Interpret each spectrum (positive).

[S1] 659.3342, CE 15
659.334  1.000 (C38H47N2O8+ precursor); 182.118  0.775 (C10H16NO2+); 448.307  0.072; 114.066  0.045; 466.234  0.034; 483.311  0.030; 479.161  0.029; 328.328  0.028; 113.149  0.028; 449.206  0.028
What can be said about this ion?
Ion C38H47N2O8+, likely [M+H]+ of C38H46N2O8; structure open.
Candidates for C38H46N2O8 [M+H]+, with the chance of each: COC(=O)C1C(OC(=O)C2C(c3ccccc3)C(C(=O)OC3CC4CCC(C3C(=O)OC)N4C)C2c2ccccc2)CC2CCC1N2C: 46%; COC(=O)C1C(OC(=O)C2C(C(=O)OC3CC4CCC(C3C(=O)OC)N4C)C(c3ccccc3)C2c2ccccc2)CC2CCC1N2C: 15%; other: 39%

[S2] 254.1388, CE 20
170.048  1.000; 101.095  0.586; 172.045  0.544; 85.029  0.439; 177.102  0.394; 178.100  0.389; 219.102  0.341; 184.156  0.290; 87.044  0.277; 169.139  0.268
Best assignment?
Best ion formula, uncertain: C13H20NO4+.

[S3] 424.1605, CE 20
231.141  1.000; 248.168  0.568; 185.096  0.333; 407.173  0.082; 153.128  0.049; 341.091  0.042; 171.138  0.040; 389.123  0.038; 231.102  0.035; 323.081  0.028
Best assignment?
Ion C20H26NO9+, likely [M+NH4]+ of C20H22O9; structure open. Some main peaks are unassigned, so the spectrum may be mixed.

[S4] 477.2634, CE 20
477.264  1.000 (C22H41N2O7S+ precursor); 301.158  0.086 (C14H25N2O3S+ (loss of C8H16O4)); 302.139  0.068; 301.142  0.063; 409.191  0.054 (C21H31NO5S+•); 201.055  0.053; 421.152  0.050; 372.185  0.044 (C18H30NO5S+ (loss of C4H11NO2)); 130.050  0.030 (C5H8NO3+); 423.206  0.026
Which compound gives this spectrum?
Best ion formula, uncertain: C22H41N2O7S+. A better scan would help confirm this.

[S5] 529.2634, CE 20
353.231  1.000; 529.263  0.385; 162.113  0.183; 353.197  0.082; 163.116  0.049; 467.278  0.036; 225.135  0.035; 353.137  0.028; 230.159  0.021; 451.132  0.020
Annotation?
Mass differences fit C6H8O6 to 353.231. Low-mass fragments fit 162.113 C7H16NO3+.

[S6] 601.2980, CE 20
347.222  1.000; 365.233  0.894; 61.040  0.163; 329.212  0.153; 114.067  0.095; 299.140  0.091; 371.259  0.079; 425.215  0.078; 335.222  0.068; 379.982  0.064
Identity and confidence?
Low-mass fragments fit 114.067 C4H8N3O+. Candidate ion formulas, none certain: C28H45N2O12+ (score 0.12, explains 63%).

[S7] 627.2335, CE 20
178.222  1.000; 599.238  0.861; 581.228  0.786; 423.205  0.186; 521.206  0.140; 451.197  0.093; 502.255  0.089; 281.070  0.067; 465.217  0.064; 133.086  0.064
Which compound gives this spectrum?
Mass differences fit CO to 599.238, CH2O2 to 581.228. Low-mass fragments fit 133.086 C6H13O3+.

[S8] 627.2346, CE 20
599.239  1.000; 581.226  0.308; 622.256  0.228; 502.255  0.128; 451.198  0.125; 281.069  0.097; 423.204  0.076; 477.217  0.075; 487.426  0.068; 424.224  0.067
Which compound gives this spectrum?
No confident match or formula.

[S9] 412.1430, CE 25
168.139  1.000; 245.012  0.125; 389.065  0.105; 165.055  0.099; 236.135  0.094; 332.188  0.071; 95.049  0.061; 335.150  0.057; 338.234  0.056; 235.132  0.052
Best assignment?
Low-mass fragments fit 168.139 C10H18NO+, 95.049 C6H7O+.

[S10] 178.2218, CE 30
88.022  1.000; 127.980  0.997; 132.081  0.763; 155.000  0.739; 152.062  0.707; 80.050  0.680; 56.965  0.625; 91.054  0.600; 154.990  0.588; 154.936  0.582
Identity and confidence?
Unknown.

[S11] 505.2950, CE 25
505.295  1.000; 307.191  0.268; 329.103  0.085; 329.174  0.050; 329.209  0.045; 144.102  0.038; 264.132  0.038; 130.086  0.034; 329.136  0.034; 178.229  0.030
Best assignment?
Low-mass fragments fit 144.102 C7H14NO2+, 130.086 C6H12NO2+.

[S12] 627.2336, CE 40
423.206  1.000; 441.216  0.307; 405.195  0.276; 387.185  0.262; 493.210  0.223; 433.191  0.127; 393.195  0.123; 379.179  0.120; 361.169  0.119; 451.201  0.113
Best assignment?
Mass differences fit C6H8O6 to 451.201. Candidate ion formulas, none certain: C27H39N4O11S+ (score 0.14, explains 100%).

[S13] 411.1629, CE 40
235.131  1.000 (C12H20NaO3+ (loss of C6H8O6)); 93.070  0.070 (C7H9+); 95.085  0.064 (C7H11+); 105.070  0.060 (C8H9+); 107.085  0.059 (C8H11+); 286.163  0.056; 217.122  0.054 (C14H17O2+ (loss of C4H11NaO7)); 199.022  0.053 (C6H8NaO6+); 81.070  0.052 (C6H9+); 193.065  0.051 (C14H9O+)
Best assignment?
Ion C18H28NaO9+, likely [M+Na]+ of C18H28O9; structure open.

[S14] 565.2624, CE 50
389.230  1.000 (C21H34NaO5+ (loss of C6H8O6)); 199.022  0.193 (C6H8NaO6+); 318.994  0.134; 293.070  0.114; 175.043  0.107; 193.054  0.104; 275.059  0.104; 337.005  0.096; 181.011  0.079 (C6H6NaO5+); 189.054  0.076 (C11H9O3+)
What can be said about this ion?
Best ion formula, uncertain: C27H42NaO11+.
Candidates for C27H42O11 [M+Na]+, with the chance of each: CC12CCC(O)CC1CCC1C2C(O)CC2(C)C1CCC2(O)C(=O)COC1OC(C(=O)O)C(O)C(O)C1O: 10%; other: 90%

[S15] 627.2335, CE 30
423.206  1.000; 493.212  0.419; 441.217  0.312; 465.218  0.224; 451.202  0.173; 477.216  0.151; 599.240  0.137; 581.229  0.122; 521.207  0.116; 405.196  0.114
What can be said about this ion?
Mass differences fit CO to 599.240, CH2O2 to 581.229, C6H8O6 to 451.202. Candidate ion formulas, none certain: C27H39N4O11S+ (score 0.15, explains 96%).

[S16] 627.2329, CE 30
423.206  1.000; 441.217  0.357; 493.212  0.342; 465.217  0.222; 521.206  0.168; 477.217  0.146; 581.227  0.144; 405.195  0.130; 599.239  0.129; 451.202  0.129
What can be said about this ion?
Mass differences fit CO to 599.239, CH2O2 to 581.227, C6H8O6 to 451.202.

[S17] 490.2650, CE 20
490.265  1.000 (C23H40NO10+ precursor); 255.159  0.057 (C14H23O4+); 85.029  0.051 (C4H5O2+); 431.191  0.038 (C20H31O10+ (loss of C3H9N)); 314.233  0.033 (C17H32NO4+ (loss of C6H8O6)); 261.061  0.031 (C10H13O8+); 472.253  0.016; 141.018  0.009 (C6H5O4+); 270.103  0.007; 314.093  0.007
Identity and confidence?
Best ion formula, uncertain: C23H40NO10+.

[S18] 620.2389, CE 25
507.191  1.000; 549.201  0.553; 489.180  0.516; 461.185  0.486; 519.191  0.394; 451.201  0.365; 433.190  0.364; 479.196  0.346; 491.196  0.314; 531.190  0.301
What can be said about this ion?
Mass differences fit C5H7NO3 to 491.196.

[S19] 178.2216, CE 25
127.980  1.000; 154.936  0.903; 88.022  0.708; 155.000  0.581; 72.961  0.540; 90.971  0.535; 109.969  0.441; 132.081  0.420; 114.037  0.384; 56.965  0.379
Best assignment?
Not annotated.

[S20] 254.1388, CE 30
191.107  1.000 (C12H15O2+ (loss of CH5NO2)); 219.102  0.483 (C13H15O3+ (loss of H2O + NH3)); 170.048  0.460; 163.076  0.418 (C10H11O2+ (loss of C3H9NO2)); 145.101  0.376 (C11H13+ (loss of C2H7NO4)); 101.095  0.357; 172.045  0.309; 153.021  0.229; 125.107  0.225; 155.018  0.160
Which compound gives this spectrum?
[M+NH4]+ of C13H16O4; a weak lead is Ibuprofen carboxy acid, CC(Cc1ccc(C(C)C(=O)O)cc1)C(=O)O or something close to it.
Candidates for C13H16O4 [M+NH4]+, with the chance of each: Ibuprofen carboxy acid, CC(Cc1ccc(C(C)C(=O)O)cc1)C(=O)O: 13%; other: 87%

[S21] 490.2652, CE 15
490.265  1.000 (C23H40NO10+ precursor); 314.233  0.045 (C17H32NO4+ (loss of C6H8O6)); 314.174  0.026 (C16H26O6+•); 255.160  0.014 (C14H23O4+); 431.192  0.012 (C20H31O10+ (loss of C3H9N)); 472.254  0.007 (C23H38NO9+ (loss of H2O)); 85.029  0.005 (C4H5O2+); 473.132  0.005; 332.123  0.005; 314.113  0.005
Best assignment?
Best ion formula, uncertain: C23H40NO10+.

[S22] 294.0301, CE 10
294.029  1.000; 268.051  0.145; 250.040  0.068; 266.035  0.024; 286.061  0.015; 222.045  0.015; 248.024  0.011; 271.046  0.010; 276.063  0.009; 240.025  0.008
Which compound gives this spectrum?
Mass differences fit CO to 266.035, CO2 to 250.040.

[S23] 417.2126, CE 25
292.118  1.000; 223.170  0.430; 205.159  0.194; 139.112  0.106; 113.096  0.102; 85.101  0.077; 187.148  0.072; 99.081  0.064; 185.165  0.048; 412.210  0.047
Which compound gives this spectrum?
Best ion formula, uncertain: C20H33O9+.

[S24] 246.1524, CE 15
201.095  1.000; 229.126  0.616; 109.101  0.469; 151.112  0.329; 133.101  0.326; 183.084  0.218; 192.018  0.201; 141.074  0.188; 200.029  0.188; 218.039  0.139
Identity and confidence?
Mass differences fit NH3 to 229.126, C2H7N to 201.095. Candidate ion formulas, none certain: C12H24NO2S+ (score 0.88, explains 62%). Under C12H24NO2S+: fragments: 229.126 C12H21O2S+, 201.095 C10H17O2S+, 183.084 C10H15OS+, 151.112 C10H15O+, 141.074 C8H13S+, 133.101 C10H13+, 109.101 C8H13+.

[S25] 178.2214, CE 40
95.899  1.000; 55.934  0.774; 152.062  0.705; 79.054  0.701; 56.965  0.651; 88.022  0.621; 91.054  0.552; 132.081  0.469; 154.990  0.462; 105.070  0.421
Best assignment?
No annotation.

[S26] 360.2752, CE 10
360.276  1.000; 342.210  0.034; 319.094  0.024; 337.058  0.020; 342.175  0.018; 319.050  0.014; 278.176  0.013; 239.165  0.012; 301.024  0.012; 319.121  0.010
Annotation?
Best ion formula, uncertain: C19H38NO5+. A better scan would help confirm this.

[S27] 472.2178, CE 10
279.159  1.000 (C16H23O4+ (loss of C6H11NO6)); 472.219  0.300 (C22H34NO10+ precursor); 165.091  0.097 (C10H13O2+); 167.033  0.096 (C8H7O4+); 261.149  0.059 (C16H21O3+); 168.037  0.059; 437.182  0.058 (C22H29O9+ (loss of H2O + NH3)); 296.192  0.051; 114.066  0.033; 278.978  0.033
Identity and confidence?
Likely alpha-CEHC glucuronide, Cc1c(C)c2c(c(C)c1OC1OC(C(=O)O)C(O)C(O)C1O)CCC(C)(CCC(=O)O)O2 or a close isomer (C22H30O10, [M+NH4]+). Likely class: Organooxygen compounds. A better scan would help confirm this.
Candidates for C22H30O10 [M+NH4]+, with the chance of each: alpha-CEHC glucuronide, Cc1c(C)c2c(c(C)c1OC1OC(C(=O)O)C(O)C(O)C1O)CCC(C)(CCC(=O)O)O2: 33%; other: 67%

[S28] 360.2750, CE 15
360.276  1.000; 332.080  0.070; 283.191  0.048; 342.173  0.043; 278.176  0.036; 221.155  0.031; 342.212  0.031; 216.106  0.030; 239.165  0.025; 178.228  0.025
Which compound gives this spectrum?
Composition C19H38NO5+; not identified further. A better scan would help confirm this.

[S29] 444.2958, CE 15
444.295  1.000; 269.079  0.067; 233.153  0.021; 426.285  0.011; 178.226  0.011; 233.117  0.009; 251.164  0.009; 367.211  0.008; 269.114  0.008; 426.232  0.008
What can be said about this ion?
Best ion formula, uncertain: C23H42NO7+. A better scan would help confirm this.

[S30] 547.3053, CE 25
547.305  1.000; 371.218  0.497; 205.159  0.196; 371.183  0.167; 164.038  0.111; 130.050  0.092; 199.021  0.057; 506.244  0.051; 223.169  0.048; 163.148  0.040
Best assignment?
Candidate ion formulas, none certain: C26H47N2O8S+ (score 0.58, explains 75%). Under C26H47N2O8S+: assigned ions: 371.218 C18H31N2O6+, 371.183 C17H27N2O7+, 223.169 C14H23O2+, 205.159 C14H21O+, 199.021 C12H7OS+, 164.038 C5H10NO3S+, 163.148 C12H19+, 130.050 C5H8NO3+.

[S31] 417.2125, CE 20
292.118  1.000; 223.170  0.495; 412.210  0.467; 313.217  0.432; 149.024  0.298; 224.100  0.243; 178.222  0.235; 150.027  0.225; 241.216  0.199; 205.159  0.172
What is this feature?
Composition C20H33O9+; not identified further. A better scan would help confirm this. Some main peaks are unassigned, so the spectrum may be mixed.

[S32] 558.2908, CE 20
347.221  1.000 (C21H31O4+); 365.232  0.323 (C21H33O5+ (loss of C6H11NO6)); 329.211  0.234 (C21H29O3+); 348.225  0.152; 383.277  0.096; 402.100  0.059; 381.261  0.049; 141.018  0.047 (C6H5O4+); 360.089  0.046; 114.066  0.045
Which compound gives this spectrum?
Ion C27H44NO11+, likely [M+NH4]+ of C27H40O11; structure open. A better scan would help confirm this.
Candidates for C27H40O11 [M+NH4]+, with the chance of each: CC12CCC(OC3OC(C(=O)O)C(O)C(O)C3O)CC1CCC1C2C(=O)CC2(C)C1CCC2(O)C(=O)CO: 21%; other: 79%

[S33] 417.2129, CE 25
223.170  1.000 (C14H23O2+ (loss of C6H10O7)); 205.159  0.420 (C14H21O+); 139.112  0.296 (C9H15O+); 113.096  0.251 (C7H13O+); 292.118  0.190; 85.102  0.186 (C6H13+); 187.149  0.151 (C14H19+); 71.086  0.148 (C5H11+); 185.165  0.141; 241.086  0.136
Identity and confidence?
Ion C20H33O9+, likely [M+H]+ of C20H32O9; structure open.

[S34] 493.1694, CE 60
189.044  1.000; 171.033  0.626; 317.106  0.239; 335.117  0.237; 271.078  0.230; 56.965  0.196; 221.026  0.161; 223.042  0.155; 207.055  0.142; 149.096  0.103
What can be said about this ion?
Best ion formula, uncertain: C22H30NaO11+. A better scan would help confirm this. Some main peaks are unassigned, so the spectrum may be mixed.

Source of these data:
Species named by the depositors: Homo sapiens
Title: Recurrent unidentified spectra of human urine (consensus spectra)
